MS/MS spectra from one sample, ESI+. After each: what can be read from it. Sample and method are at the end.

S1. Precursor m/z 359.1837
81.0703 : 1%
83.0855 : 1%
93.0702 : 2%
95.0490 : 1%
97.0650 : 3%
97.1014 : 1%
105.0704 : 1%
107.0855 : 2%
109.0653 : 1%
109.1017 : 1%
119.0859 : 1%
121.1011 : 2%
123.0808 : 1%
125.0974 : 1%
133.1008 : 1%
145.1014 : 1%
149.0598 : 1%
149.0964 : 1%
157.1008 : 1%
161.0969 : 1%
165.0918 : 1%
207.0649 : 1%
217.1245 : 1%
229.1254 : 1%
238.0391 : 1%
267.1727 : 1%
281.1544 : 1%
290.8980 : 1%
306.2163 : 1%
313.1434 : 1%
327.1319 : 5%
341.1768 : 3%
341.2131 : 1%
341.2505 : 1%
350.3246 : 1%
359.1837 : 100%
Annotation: Low-mass fragments fit 165.0918 C10H13O2+, 157.1008 C12H13+, 149.0964 C10H13O+, 145.1014 C11H13+, 133.1008 C10H13+, 123.0808 C8H11O+, 121.1011 C9H13+, 119.0859 C9H11+, 109.1017 C8H13+, 109.0653 C7H9O+, 107.0855 C8H11+, 105.0704 C8H9+, 97.1014 C7H13+, 97.0650 C6H9O+, 95.0490 C6H7O+, 93.0702 C7H9+, 83.0855 C6H11+, 81.0703 C6H9+. tR 7.9 min.

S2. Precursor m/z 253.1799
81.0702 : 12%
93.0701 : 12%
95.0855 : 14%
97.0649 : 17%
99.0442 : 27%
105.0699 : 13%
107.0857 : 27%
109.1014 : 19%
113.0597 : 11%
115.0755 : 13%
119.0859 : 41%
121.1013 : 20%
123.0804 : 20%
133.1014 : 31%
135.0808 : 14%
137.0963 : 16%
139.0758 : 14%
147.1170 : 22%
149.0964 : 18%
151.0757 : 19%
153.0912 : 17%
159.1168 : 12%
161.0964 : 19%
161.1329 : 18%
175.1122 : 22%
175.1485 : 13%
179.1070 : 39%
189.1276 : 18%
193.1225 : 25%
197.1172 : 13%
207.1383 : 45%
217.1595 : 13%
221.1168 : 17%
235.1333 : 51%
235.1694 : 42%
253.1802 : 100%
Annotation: Ion C15H25O3+, likely [M+H]+ of C15H24O3; structure open. tR 7.2 min.
Peak formulas, by exact mass: 81.0702 = C6H9+ | 93.0701 = C7H9+ | 95.0855 = C7H11+ | 97.0649 = C6H9O+ | 99.0442 = C5H7O2+ | 105.0699 = C8H9+ | 107.0857 = C8H11+ | 109.1014 = C8H13+ | 113.0597 = C6H9O2+ | 115.0755 = C6H11O2+ | 119.0859 = C9H11+ | 121.1013 = C9H13+ | 123.0804 = C8H11O+ | 133.1014 = C10H13+ | 135.0808 = C9H11O+ | 137.0963 = C9H13O+ | 139.0758 = C8H11O2+ | 147.1170 = C11H15+ | 149.0964 = C10H13O+ | 151.0757 = C9H11O2+ | 153.0912 = C9H13O2+ | 159.1168 = C12H15+ loss of C3H10O3 | 161.1329 = C12H17+ loss of C3H8O3 | 175.1122 = C12H15O+ loss of C3H10O2 | 175.1485 = C13H19+ loss of C2H6O3 | 179.1070 = C11H15O2+ loss of C4H10O | 189.1276 = C13H17O+ loss of C2H8O2 | 193.1225 = C12H17O2+ loss of C3H8O | 197.1172 = C11H17O3+ loss of C4H8 | 207.1383 = C13H19O2+ loss of C2H6O | 217.1595 = C15H21O+ loss of 2 H2O | 235.1694 = C15H23O2+ loss of H2O | 253.1802 = precursor

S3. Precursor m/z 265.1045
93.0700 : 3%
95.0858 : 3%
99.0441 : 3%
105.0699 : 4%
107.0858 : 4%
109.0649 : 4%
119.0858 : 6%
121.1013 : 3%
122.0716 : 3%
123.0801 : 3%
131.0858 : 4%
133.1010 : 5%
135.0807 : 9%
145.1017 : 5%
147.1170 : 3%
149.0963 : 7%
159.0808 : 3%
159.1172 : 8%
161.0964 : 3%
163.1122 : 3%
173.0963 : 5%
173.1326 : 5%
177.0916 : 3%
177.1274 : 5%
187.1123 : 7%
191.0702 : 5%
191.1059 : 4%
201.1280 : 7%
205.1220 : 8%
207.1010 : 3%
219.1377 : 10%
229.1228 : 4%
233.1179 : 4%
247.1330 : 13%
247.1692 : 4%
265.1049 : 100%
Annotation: Ion C12H18NaO5+, likely [M+Na]+ of C12H18O5; structure open. tR 7.0 min.
Peak formulas, by exact mass: 93.0700 = C7H9+ | 95.0858 = C7H11+ | 99.0441 = C5H7O2+ | 105.0699 = C8H9+ | 107.0858 = C8H11+ | 109.0649 = C7H9O+ | 119.0858 = C9H11+ | 121.1013 = C9H13+ | 123.0801 = C8H11O+ | 131.0858 = C10H11+ | 133.1010 = C10H13+ | 135.0807 = C9H11O+ | 145.1017 = C11H13+ | 147.1170 = C11H15+ | 149.0963 = C10H13O+ | 159.0808 = C11H11O+ | 161.0964 = C11H13O+ | 163.1122 = C11H15O+ | 173.0963 = C12H13O+ loss of H5NaO4 | 177.0916 = C11H13O2+ loss of CH5NaO3 | 191.0702 = C11H11O3+ loss of CH7NaO2 | 207.1010 = C12H15O3+ loss of H3NaO2 | 265.1049 = precursor

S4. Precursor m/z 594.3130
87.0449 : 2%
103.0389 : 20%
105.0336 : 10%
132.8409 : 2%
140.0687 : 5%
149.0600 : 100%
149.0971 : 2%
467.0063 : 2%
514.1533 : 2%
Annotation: Likely O=C(O)COCCOCCOCCOCCOCCOCCOCCOCCOCCOC(=O)c1ccccc1 (C27H44O13, [M+NH4]+). Likely class: Benzene and substituted derivatives. tR 7.2 min.
Structure candidates for C27H44O13 [M+NH4]+, most likely first: O=C(O)COCCOCCOCCOCCOCCOCCOCCOCCOCCOC(=O)c1ccccc1 77% | something else 23%
Peak formulas, by exact mass: 103.0389 = C4H7O3+ (piece *CCOCC(=O)O) | 105.0336 = C7H5O+ benzoyl | 149.0600 = C9H9O2+ (piece *CCOC(=O)c1ccccc1)

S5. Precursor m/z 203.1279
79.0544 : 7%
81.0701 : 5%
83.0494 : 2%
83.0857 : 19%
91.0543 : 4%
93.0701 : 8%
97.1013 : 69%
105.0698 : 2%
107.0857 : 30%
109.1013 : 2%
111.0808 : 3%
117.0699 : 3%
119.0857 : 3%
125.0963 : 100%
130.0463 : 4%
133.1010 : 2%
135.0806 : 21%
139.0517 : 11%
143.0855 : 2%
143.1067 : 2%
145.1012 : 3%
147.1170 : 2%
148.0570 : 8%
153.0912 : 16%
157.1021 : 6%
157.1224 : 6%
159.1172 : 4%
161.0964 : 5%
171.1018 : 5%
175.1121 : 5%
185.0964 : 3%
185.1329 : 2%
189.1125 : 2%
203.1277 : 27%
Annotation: [M+H]+ of C10H18O4; best candidate, uncertain: COC(=O)CCCCCCCC(=O)O. tR 7.1 min.
Structure candidates for C10H18O4 [M+H]+, most likely first: COC(=O)CCCCCCCC(=O)O 64% | Sebacic acid, O=C(O)CCCCCCCCC(=O)O 9% | something else 27%
Peak formulas, by exact mass: 79.0544 = C6H7+ | 81.0701 = C6H9+ | 83.0857 = C6H11+ | 91.0543 = C7H7+ | 93.0701 = C7H9+ | 97.1013 = C7H13+ | 107.0857 = C8H11+ loss of C2H8O4 | 125.0963 = C8H13O+ loss of C2H6O3 | 135.0806 = C9H11O+ loss of CH8O3 | 153.0912 = C9H13O2+ loss of CH6O2 | 157.1224 = C9H17O2+ loss of CH2O2 | 171.1018 = C9H15O3+ loss of CH4O | 203.1277 = precursor

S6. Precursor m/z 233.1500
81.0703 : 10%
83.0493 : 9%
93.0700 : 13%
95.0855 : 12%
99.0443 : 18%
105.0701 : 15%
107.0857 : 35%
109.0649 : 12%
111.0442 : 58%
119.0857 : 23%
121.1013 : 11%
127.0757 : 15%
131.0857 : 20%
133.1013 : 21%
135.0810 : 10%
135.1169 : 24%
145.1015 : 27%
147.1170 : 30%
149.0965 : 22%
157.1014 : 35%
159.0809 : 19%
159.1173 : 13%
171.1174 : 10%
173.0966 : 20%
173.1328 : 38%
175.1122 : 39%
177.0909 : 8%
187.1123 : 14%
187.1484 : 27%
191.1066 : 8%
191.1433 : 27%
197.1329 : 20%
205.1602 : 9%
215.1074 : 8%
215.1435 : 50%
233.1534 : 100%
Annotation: Low-mass fragments fit 135.1169 C10H15+, 127.0757 C7H11O2+, 121.1013 C9H13+, 111.0442 C6H7O2+, 109.0649 C7H9O+, 107.0857 C8H11+, 99.0443 C5H7O2+, 95.0855 C7H11+, 93.0700 C7H9+, 83.0493 C5H7O+, 81.0703 C6H9+. tR 6.8 min.

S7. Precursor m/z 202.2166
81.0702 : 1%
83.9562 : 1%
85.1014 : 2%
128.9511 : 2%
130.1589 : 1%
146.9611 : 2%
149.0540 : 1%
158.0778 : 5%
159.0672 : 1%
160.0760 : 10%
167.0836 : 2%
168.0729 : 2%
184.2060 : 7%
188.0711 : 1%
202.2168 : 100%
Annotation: Ion formula probably C12H28NO+. tR 7.3 min.

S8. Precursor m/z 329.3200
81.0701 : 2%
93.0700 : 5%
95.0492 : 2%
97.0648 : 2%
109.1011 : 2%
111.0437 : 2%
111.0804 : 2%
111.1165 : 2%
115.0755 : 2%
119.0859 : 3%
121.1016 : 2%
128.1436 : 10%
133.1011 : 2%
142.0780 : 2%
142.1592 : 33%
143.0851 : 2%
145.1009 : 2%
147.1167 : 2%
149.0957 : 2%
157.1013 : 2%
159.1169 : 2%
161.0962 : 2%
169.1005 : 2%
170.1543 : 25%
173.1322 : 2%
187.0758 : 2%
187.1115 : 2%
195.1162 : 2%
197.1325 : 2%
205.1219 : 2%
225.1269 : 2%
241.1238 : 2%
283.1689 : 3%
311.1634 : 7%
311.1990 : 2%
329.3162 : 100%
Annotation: Low-mass fragments fit 173.1322 C13H17+, 159.1169 C12H15+, 145.1009 C11H13+, 133.1011 C10H13+, 128.1436 C8H18N+, 121.1016 C9H13+, 119.0859 C9H11+, 115.0755 C6H11O2+, 111.1165 C8H15+, 111.0804 C7H11O+, 109.1011 C8H13+, 97.0648 C6H9O+, 95.0492 C6H7O+, 93.0700 C7H9+, 81.0701 C6H9+. tR 7.2 min.

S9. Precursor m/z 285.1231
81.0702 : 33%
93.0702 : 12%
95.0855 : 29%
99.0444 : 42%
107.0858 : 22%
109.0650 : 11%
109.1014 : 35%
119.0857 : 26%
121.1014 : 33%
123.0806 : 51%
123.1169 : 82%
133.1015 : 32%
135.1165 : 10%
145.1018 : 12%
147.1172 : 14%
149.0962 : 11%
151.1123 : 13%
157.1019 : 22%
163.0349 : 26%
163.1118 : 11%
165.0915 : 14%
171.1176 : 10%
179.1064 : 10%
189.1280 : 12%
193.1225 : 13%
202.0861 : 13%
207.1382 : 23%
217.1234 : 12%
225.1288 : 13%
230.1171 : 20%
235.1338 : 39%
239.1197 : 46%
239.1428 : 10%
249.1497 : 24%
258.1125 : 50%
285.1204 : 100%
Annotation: Neutral losses: HCN to 258.1125. Tentative formulas, best first: C16H17N2O3+ (75% of fragment height). If right, neutral C16H16N2O3, [M+H]+. Under C16H17N2O3+: assigned ions: 258.1125 C15H16NO3+, 230.1171 C14H16NO2+, 217.1234 C14H17O2+, 202.0861 C12H12NO2+, 189.1280 C13H17O+, 171.1176 C13H15+, 165.0915 C10H13O2+, 157.1019 C12H13+, 149.0962 C10H13O+, 145.1018 C11H13+, 133.1015 C10H13+, 123.0806 C8H11O+, 121.1014 C9H13+, 119.0857 C9H11+, 109.1014 C8H13+, 109.0650 C7H9O+, 107.0858 C8H11+, 99.0444 C5H7O2+, 95.0855 C7H11+, 93.0702 C7H9+, 81.0702 C6H9+. tR 7.7 min.

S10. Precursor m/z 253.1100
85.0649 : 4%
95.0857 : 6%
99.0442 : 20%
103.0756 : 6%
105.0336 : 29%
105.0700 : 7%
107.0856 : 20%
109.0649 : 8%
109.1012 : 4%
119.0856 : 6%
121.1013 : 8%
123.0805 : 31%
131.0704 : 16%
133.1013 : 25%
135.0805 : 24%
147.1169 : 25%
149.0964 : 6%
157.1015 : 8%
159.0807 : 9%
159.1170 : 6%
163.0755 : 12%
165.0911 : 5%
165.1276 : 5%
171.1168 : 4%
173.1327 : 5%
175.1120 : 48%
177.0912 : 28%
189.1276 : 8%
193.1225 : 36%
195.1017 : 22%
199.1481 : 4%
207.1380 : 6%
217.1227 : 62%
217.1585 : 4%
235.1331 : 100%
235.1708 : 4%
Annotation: Low-mass fragments fit 173.1327 C13H17+, 165.1276 C11H17O+, 159.1170 C12H15+, 157.1015 C12H13+, 149.0964 C10H13O+, 147.1169 C11H15+, 135.0805 C9H11O+, 133.1013 C10H13+, 131.0704 C6H11O3+, 123.0805 C8H11O+, 121.1013 C9H13+, 119.0856 C9H11+, 109.0649 C7H9O+, 107.0856 C8H11+, 105.0700 C8H9+, 103.0756 C5H11O2+, 95.0857 C7H11+. tR 7.6 min.

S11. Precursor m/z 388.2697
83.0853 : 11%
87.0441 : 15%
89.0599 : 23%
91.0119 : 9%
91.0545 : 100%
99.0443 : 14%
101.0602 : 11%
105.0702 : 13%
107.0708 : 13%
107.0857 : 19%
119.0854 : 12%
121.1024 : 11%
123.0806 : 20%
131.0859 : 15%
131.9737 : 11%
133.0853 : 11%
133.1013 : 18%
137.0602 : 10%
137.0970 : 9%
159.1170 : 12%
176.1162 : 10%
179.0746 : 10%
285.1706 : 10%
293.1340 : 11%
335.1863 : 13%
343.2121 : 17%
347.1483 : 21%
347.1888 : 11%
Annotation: Neutral losses: C2H7N to 343.2121. Low-mass fragments fit 159.1170 C12H15+, 137.0602 C8H9O2+, 133.1013 C10H13+, 131.0859 C10H11+, 123.0806 C8H11O+, 119.0854 C9H11+, 107.0857 C8H11+, 107.0708 C4H11O3+, 105.0702 C8H9+, 101.0602 C5H9O2+, 99.0443 C5H7O2+, 91.0545 C7H7+, 89.0599 C4H9O2+, 87.0441 C4H7O2+, 83.0853 C6H11+. Commonly read as 91.0545 (benzyl or tropylium), 89.0599 (polyethylene glycol unit), though other structures fit. Tentative formulas, best first: C20H38NO6+ (74% of fragment height). tR 6.9 min.

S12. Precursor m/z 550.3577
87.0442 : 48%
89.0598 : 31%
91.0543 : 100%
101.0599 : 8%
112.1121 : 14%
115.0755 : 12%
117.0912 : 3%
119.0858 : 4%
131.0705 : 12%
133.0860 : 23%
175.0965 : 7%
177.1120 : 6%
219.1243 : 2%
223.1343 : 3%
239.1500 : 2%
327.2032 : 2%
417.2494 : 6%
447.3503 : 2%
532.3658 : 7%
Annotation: Ion formula probably C27H52NO10+. tR 7.8 min.
Peak formulas, by exact mass: 87.0442 = C4H7O2+ | 89.0598 = C4H9O2+ | 91.0543 = C7H7+ | 101.0599 = C5H9O2+ | 112.1121 = C7H14N+ | 115.0755 = C6H11O2+ | 131.0705 = C6H11O3+ | 133.0860 = C6H13O3+ | 175.0965 = C8H15O4+ | 177.1120 = C8H17O4+ | 417.2494 = C21H37O8+

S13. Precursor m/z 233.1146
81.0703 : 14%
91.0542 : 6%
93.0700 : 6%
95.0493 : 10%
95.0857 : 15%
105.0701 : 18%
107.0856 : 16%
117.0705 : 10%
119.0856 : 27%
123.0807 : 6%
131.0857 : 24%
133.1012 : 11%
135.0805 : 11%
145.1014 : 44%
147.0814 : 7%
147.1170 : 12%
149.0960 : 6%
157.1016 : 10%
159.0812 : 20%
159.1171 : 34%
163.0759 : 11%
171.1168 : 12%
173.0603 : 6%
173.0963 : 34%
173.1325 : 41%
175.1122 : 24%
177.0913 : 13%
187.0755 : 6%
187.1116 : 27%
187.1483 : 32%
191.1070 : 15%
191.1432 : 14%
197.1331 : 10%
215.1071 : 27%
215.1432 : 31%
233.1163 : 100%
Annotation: Ion C12H18NaO3+, likely [M+Na]+ of C12H18O3; structure open. tR 7.7 min.
Peak formulas, by exact mass: 81.0703 = C6H9+ | 91.0542 = C7H7+ | 93.0700 = C7H9+ | 95.0493 = C6H7O+ | 95.0857 = C7H11+ | 105.0701 = C8H9+ | 107.0856 = C8H11+ | 117.0705 = C9H9+ | 119.0856 = C9H11+ | 123.0807 = C8H11O+ | 131.0857 = C10H11+ | 133.1012 = C10H13+ | 135.0805 = C9H11O+ loss of C3H7NaO2 | 145.1014 = C11H13+ loss of CH5NaO3 | 147.0814 = C10H11O+ loss of C2H7NaO2 | 147.1170 = C11H15+ loss of CH3NaO3 | 149.0960 = C10H13O+ loss of C2H5NaO2 | 157.1016 = C12H13+ loss of H5NaO3 | 159.0812 = C11H11O+ loss of CH7NaO2 | 159.1171 = C12H15+ loss of H3NaO3 | 163.0759 = C10H11O2+ loss of C2H7NaO | 173.0963 = C12H13O+ loss of H5NaO2 | 175.1122 = C12H15O+ loss of H3NaO2 | 177.0913 = C11H13O2+ loss of CH5NaO | 191.1070 = C12H15O2+ loss of H3NaO | 233.1163 = precursor

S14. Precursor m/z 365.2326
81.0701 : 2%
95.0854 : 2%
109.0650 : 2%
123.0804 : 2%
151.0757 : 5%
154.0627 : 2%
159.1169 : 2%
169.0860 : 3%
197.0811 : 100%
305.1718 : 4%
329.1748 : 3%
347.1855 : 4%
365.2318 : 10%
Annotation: Ion formula probably C21H33O5+. tR 7.6 min.
Peak formulas, by exact mass: 151.0757 = C9H11O2+ | 197.0811 = C10H13O4+ | 365.2318 = precursor

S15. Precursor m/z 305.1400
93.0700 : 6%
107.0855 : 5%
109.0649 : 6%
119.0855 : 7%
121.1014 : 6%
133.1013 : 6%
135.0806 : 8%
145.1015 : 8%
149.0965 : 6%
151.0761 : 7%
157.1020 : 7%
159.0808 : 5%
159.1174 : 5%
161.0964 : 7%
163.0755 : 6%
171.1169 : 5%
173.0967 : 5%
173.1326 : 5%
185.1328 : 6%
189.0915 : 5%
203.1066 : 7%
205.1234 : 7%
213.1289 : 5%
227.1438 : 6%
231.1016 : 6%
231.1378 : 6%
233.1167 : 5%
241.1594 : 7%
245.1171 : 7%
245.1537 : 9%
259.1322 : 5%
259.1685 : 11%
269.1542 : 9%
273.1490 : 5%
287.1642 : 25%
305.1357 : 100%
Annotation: Neutral losses: C5H8O4 to 173.0967. Low-mass fragments fit 173.1326 C13H17+, 171.1169 C13H15+, 159.1174 C12H15+, 157.1020 C12H13+, 151.0761 C9H11O2+, 149.0965 C10H13O+, 145.1015 C11H13+, 135.0806 C9H11O+, 133.1013 C10H13+, 121.1014 C9H13+, 119.0855 C9H11+, 109.0649 C7H9O+, 107.0855 C8H11+, 93.0700 C7H9+. tR 7.6 min.

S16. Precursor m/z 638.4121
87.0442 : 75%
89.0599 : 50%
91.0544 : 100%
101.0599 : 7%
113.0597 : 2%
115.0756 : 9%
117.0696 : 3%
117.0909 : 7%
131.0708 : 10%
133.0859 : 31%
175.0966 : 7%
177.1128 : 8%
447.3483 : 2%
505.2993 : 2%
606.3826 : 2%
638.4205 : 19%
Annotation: Tentative formulas, best first: C31H60NO12+ (98% of fragment height). If right, neutral C31H56O12, [M+NH4]+. Under C31H60NO12+: main product ions: 177.1128 C8H17O4+, 175.0966 C8H15O4+, 133.0859 C6H13O3+, 131.0708 C6H11O3+, 117.0909 C6H13O2+, 115.0756 C6H11O2+, 101.0599 C5H9O2+, 91.0544 C7H7+, 89.0599 C4H9O2+, 87.0442 C4H7O2+. tR 7.9 min.

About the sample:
Source: Pseudo-nitzschia delicatissima
Acquired on: Q-Exactive
Sample: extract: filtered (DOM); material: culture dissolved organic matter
Dataset: Pseudonitzschia Metabolomes
Repository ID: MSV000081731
